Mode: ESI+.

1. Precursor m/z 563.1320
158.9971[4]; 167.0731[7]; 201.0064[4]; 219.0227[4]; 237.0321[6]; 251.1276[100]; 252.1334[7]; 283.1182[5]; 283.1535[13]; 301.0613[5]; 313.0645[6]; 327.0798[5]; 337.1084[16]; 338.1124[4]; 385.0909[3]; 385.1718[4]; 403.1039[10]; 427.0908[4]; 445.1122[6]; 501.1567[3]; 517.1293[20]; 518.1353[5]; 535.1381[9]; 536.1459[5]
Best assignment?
Precursor loses CH2O2 to 517.1293. Tentative formulas, best first: C28H23N2O11+ (93% of fragment height). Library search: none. Retention time: 2.6 min.

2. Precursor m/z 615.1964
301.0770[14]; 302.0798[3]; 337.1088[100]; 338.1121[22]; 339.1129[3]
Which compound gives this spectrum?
Tentative composition C26H40NaO11S2+. This ion alone may not settle the call. Estimated probability 0.61. Retention time: 2.6 min.

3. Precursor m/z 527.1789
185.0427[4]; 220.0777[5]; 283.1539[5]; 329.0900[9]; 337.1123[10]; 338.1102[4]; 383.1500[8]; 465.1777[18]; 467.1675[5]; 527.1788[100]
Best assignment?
C22H32NaO13+; most likely C22H32O13 as [M+Na]+. No structure assigned. Likely class: Saccharolipids. This scan alone may not settle the call. Estimated probability 0.91. Retention time: 2.8 min.
Annotated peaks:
  527.1788 = precursor
  465.1777 = C21H30NaO10+
  329.0900 = C14H17O9+
Possible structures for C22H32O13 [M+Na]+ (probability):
  0.15 COc1cc(CC(O)CO)ccc1OC1OC(COC(=O)CC(C)(O)CC(=O)O)C(O)C(O)C1O (in silico)
  0.85 not listed

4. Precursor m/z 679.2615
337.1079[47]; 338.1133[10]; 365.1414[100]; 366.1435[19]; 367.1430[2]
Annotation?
Tentative formulas, best first: C33H43O15+ (100% of fragment height). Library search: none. Retention time: 2.8 min.

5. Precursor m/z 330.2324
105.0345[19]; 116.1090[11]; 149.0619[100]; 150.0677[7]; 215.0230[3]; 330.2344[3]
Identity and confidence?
Small ions: 116.1090 C6H14NO+. Tentative formulas, best first: C16H33N3O2P+ (93% of fragment height). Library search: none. Retention time: 2.9 min.

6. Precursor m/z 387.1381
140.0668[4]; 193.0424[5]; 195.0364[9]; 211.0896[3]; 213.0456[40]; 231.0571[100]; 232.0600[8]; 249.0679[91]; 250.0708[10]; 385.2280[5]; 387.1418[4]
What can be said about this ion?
Likely metal adduct ion. Estimated probability 0.60. Retention time: 3.0 min.

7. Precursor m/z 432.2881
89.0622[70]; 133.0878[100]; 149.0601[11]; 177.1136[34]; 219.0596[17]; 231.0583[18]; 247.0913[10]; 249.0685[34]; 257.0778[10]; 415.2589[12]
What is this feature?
Tentative composition C24H38N3O4+. This scan alone may not settle the call. Estimated probability 0.75. Retention time: 3.0 min.
Annotated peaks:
  415.2589 = C24H35N2O4+
  149.0601 = C9H9O2+

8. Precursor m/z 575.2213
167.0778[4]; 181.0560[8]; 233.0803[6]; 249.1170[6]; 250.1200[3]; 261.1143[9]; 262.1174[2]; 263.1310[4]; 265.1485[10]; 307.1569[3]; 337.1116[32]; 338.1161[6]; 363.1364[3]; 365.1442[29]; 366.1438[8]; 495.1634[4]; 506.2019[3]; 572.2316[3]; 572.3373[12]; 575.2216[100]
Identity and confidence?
Tentative composition C31H36NaO9+. This scan alone may not settle the call. Retention time: 3.3 min.

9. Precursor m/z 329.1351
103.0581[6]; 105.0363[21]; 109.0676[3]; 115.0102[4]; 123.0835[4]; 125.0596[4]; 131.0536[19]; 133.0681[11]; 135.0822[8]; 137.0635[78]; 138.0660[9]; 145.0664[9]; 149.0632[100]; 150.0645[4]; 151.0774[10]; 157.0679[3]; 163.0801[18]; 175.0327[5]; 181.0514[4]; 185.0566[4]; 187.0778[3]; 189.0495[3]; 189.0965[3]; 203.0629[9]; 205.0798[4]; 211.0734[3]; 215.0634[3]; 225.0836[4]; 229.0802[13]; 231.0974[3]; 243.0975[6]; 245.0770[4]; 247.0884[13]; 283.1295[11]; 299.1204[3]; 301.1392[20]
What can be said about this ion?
Tentative composition C19H21O5+. This scan alone may not settle the call. Much of the strong signal is not assigned to this ion. Retention time: 3.4 min.

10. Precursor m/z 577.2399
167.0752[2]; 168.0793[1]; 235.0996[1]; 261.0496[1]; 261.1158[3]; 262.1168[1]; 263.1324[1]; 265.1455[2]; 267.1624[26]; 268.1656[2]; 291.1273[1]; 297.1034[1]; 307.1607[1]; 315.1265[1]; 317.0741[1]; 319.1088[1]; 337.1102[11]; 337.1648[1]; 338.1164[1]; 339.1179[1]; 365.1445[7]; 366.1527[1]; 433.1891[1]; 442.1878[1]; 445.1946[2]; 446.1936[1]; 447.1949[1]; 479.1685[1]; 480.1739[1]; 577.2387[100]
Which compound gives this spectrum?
Tentative formulas, best first: C27H37N4O8S+ (100% of fragment height); C28H38ClN4O7+ (100% of fragment height). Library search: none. Retention time: 3.5 min.

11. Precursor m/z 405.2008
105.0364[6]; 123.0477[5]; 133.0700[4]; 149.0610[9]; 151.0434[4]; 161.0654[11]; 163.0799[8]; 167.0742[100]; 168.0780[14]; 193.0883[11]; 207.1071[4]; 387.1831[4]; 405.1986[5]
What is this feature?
Tentative composition C21H29N2O6+. This ion alone may not settle the call. Estimated probability 0.52. Retention time: 3.5 min.
Annotated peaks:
  405.1986 = precursor
  149.0610 = C9H9O2+

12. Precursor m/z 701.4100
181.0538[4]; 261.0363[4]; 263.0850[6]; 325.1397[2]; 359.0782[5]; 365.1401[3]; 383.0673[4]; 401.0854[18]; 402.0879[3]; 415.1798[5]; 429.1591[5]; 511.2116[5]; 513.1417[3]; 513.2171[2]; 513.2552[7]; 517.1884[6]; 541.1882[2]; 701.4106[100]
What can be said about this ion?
Tentative formulas, best first: C41H54FN4O5+ (91% of fragment height). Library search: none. Retention time: 3.6 min.

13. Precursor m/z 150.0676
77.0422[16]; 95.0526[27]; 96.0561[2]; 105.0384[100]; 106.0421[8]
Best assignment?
Tentative composition C7H8N3O+. This scan alone may not settle the call. Much of the strong signal is not assigned to this ion. Retention time: 3.7 min.

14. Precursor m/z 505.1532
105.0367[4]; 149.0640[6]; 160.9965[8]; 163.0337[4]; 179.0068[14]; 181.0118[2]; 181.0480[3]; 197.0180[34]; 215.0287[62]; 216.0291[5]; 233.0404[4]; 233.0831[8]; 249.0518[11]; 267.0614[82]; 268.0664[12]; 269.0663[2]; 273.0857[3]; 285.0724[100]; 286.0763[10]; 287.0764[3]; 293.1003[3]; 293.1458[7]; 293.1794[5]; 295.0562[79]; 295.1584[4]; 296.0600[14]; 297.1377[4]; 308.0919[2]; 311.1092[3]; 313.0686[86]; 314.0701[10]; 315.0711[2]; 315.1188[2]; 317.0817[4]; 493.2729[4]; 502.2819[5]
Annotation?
Reads as iron adduct ion (FeC17H34N2O10Na+). Estimated probability 0.68. Retention time: 3.8 min.

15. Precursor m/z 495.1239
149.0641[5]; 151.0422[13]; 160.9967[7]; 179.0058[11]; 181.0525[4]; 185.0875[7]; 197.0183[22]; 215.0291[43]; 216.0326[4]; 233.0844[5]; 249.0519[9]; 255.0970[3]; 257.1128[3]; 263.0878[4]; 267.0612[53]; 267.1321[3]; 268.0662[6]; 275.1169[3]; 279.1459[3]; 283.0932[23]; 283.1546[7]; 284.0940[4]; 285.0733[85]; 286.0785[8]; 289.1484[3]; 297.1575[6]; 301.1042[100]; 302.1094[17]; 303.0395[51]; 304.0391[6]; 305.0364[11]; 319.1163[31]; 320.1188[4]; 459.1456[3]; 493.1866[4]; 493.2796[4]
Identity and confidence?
Tentative formulas, best first: C21H23N2O12+ (97% of fragment height). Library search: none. Retention time: 3.8 min.

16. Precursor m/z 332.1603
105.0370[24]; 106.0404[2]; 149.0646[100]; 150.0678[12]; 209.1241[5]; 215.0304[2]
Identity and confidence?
Tentative composition C16H27ClNO4+. This scan alone may not settle the call. Much of the strong signal is not assigned to this ion. Retention time: 4.3 min.

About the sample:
Organism or sample type: Homo sapiens
MS platform: maXis
Preparation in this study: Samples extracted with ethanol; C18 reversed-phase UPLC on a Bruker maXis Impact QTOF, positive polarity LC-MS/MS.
Method: C18 RP-UPLC maXis Impact positive mode
Material: skin swab
Clinical group: healthy late preterm infant
